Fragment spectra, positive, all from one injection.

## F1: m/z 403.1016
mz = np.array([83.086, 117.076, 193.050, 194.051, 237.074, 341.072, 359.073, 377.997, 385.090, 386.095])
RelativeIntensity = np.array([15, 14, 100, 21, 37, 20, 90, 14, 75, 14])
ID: Ion C20H19O9+, likely [M+H]+ of C20H18O9; structure open. This scan alone may not settle the call. RT 261 s.
Structure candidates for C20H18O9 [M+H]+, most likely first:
O=C(O)c1ccc(C(=O)OCCOC(=O)c2ccc(C(=O)OCCO)cc2)cc1 (0.22)
O=C(O)c1ccccc1C(=O)OCCOCCOC(=O)c1ccccc1C(=O)O (0.19)
O=C(O)c1ccccc1C(=O)OC(=O)c1ccccc1C(=O)OCCOCCO (0.03)
none of these (0.56)
Fragment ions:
83.086 C6H11+
193.050 C10H9O4+
237.074 C12H13O5+
359.073 C18H15O8+ (loss of C2H4O)
385.090 C20H17O8+ (loss of H2O)

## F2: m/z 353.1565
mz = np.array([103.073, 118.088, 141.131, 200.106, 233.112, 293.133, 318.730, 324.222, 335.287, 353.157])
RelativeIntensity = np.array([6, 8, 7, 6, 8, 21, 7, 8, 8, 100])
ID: Tentative composition C16H26NaO7+. RT 263 s.

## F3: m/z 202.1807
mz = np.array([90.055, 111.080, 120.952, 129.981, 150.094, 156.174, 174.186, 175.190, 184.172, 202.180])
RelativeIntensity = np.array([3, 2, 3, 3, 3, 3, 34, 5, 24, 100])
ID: Ion formula C11H24NO2+; adduct and structure open. This scan alone may not settle the call. RT 272 s.

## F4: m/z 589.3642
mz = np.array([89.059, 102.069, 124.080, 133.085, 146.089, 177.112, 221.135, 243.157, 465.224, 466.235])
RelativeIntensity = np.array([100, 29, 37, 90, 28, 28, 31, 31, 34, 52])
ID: Tentative composition C24H53N4O12+. RT 266 s.
Structure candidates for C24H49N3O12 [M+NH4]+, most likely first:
[N-]=[N+]=NCCOCCOCCOCCOCCOCCOCCOCCOCCOCCOCCOCCO (0.38)
none of these (0.62)
Fragment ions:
89.059 C4H9O2+
133.085 C6H13O3+

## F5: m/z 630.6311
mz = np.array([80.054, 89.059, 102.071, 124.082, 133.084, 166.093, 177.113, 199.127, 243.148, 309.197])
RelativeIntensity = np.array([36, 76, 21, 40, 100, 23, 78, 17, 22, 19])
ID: By mass alone: 89.059 C4H9O2+. No formula scored well. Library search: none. RT 259 s.

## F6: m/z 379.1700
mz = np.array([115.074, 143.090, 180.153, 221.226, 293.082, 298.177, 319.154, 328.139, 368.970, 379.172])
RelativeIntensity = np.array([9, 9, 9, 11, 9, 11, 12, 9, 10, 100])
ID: Tentative composition C18H28NaO7+. This scan alone may not settle the call. RT 281 s.

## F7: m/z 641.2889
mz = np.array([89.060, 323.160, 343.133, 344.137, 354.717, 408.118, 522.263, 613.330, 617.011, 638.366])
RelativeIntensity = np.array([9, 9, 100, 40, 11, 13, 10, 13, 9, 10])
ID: By mass alone: 89.060 C4H9O2+. No formula scored well. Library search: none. RT 307 s.

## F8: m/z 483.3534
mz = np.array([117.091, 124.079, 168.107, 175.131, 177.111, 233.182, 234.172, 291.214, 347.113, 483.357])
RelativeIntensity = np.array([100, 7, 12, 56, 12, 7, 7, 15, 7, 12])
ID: Likely PPG (8), CC(O)COC(C)COC(C)COC(C)COC(C)COC(C)COC(C)COC(C)CO (C24H50O9, [M+H]+). Likely class: Organooxygen compounds. RT 274 s.
Structure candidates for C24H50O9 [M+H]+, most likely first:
PPG (8), CC(O)COC(C)COC(C)COC(C)COC(C)COC(C)COC(C)COC(C)CO (0.83)
CC(O)COC(C)COC(C)COC(C)COCC(C)OCC(C)OCC(C)OCC(C)O (0.05)
none of these (0.12)
Fragment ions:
117.091 C6H13O2+
483.357 C24H51O9+ precursor

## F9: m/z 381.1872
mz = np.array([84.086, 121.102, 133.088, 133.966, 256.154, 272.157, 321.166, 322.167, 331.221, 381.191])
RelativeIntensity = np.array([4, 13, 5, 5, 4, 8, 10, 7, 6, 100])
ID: Neutral losses: C2H4O2 to 321.166. By mass alone: 121.102 C9H13+. No formula scored well. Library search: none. RT 289 s.

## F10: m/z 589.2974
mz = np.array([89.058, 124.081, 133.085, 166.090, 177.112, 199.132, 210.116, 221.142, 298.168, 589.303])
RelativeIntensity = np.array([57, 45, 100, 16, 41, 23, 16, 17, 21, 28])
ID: Tentative composition C33H41N4O6+. This scan alone may not settle the call. RT 264 s.
Fragment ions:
199.132 C11H19O3+
210.116 C14H14N2+•
221.142 C13H19NO2+•
298.168 C18H22N2O2+•
589.303 C33H41N4O6+ precursor

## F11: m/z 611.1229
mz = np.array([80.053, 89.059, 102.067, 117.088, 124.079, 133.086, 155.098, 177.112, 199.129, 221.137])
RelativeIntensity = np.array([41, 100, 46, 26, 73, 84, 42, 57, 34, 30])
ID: By mass alone: 133.086 C6H13O3+, 89.059 C4H9O2+. No formula scored well. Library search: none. RT 259 s.

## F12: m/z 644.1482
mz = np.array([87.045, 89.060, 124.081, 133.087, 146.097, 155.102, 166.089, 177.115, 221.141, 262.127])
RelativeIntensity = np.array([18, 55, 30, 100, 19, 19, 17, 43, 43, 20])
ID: Tentative composition C26H30NO18+. This scan alone may not settle the call. RT 261 s.

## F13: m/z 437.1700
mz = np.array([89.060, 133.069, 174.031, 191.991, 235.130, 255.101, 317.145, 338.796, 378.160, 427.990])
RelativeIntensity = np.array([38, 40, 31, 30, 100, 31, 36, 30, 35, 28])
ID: By mass alone: 89.060 C4H9O2+. No formula scored well. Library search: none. RT 266 s.

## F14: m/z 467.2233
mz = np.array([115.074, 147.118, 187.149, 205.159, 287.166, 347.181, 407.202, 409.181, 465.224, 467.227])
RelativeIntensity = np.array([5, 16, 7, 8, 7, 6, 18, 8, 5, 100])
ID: Neutral losses: C2H4O2 to 407.202. No formula scored well. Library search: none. RT 303 s.

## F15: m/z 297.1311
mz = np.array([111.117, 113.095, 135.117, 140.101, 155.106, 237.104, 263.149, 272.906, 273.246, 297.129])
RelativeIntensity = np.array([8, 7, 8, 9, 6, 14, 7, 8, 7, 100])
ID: Tentative composition C13H22NaO6+. This scan alone may not settle the call. RT 268 s.

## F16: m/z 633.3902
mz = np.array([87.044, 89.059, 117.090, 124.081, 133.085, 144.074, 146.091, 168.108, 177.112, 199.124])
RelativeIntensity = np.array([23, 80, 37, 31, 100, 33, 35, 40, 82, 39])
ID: By mass alone: 89.059 C4H9O2+, 87.044 C4H7O2+. No formula scored well. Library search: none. RT 269 s.

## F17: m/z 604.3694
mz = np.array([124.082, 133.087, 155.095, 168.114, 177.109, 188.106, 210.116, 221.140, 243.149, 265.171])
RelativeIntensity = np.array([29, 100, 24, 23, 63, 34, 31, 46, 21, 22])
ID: Tentative composition C30H54NO11+. This scan alone may not settle the call. RT 258 s.

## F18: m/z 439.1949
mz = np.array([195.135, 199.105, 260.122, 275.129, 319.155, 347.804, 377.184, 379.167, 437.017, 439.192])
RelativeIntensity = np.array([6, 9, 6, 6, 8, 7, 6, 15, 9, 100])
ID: Tentative composition C20H32NaO9+. This scan alone may not settle the call. RT 282 s.

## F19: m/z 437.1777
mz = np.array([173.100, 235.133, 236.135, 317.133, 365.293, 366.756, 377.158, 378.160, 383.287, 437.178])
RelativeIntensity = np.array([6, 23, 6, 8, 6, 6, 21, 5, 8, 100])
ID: Tentative composition C20H30NaO9+. RT 265 s.

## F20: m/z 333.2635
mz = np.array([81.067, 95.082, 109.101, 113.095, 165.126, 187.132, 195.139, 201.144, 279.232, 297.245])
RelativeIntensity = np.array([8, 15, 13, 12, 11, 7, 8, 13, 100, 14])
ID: Ion C18H37O5+, likely [M+H]+ of C18H36O5; structure open. This scan alone may not settle the call. RT 296 s.
Fragment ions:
109.101 C8H13+
113.095 C7H13O+
165.126 C11H17O+
187.132 C10H19O3+
279.232 C18H31O2+ (loss of 3 H2O)

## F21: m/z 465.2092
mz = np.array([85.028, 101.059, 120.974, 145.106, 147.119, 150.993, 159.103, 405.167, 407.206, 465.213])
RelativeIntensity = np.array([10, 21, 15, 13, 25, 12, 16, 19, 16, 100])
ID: By mass alone: 85.028 C4H5O2+. No formula scored well. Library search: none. RT 296 s.

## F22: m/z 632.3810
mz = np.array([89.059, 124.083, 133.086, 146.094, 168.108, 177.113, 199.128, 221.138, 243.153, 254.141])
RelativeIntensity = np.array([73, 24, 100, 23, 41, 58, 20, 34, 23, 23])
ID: By mass alone: 89.059 C4H9O2+. No formula scored well. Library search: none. RT 267 s.

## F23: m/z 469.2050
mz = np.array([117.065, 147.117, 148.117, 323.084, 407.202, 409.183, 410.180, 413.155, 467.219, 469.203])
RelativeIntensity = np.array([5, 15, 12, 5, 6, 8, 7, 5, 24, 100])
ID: Tentative composition C21H34NaO10+. This scan alone may not settle the call. RT 300 s.

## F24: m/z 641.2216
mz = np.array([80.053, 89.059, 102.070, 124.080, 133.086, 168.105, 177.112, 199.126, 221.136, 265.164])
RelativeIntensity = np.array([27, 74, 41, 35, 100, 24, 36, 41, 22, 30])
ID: By mass alone: 89.059 C4H9O2+. No formula scored well. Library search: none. RT 275 s.

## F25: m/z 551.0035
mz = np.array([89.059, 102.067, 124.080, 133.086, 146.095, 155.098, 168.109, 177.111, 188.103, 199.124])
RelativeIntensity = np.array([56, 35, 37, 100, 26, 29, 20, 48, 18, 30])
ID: By mass alone: 89.059 C4H9O2+. No formula scored well. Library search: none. RT 270 s.

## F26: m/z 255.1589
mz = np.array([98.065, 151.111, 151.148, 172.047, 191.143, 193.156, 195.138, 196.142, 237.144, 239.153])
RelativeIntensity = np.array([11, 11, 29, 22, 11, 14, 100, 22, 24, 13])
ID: Ion C14H23O4+, likely [M+H]+ of C14H22O4; structure open. RT 279 s.
Fragment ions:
151.111 C10H15O+
151.148 C11H19+
191.143 C13H19O+ (loss of CH2O2 + H2O)
195.138 C12H19O2+ (loss of C2H4O2)

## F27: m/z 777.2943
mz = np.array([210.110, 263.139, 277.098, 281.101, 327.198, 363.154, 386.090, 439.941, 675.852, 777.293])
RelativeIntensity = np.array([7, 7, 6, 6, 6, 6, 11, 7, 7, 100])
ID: Tentative composition C36H50NaO17+. RT 277 s.

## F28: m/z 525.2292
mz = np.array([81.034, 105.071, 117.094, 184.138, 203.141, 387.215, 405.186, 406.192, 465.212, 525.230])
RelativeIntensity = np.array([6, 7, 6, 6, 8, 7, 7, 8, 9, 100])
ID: Tentative composition C24H38NaO11+. This scan alone may not settle the call. RT 297 s.

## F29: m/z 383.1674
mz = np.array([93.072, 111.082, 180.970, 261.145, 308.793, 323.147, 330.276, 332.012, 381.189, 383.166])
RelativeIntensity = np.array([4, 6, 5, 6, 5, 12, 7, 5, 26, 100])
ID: Tentative composition C17H28NaO8+. This scan alone may not settle the call. RT 285 s.

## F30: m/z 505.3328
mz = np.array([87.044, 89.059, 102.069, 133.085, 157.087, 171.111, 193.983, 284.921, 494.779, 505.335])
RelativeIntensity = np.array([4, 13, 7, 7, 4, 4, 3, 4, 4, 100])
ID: By mass alone: 89.059 C4H9O2+, 87.044 C4H7O2+. No formula scored well. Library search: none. RT 272 s.

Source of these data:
Organism: Homo sapiens
Instrument: maXis
Study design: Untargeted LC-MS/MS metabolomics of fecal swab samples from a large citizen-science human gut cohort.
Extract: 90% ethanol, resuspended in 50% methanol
Material: feces
Clinical group: unhealthy (not otherwise specified)
Title: AmericanGut3K dataset
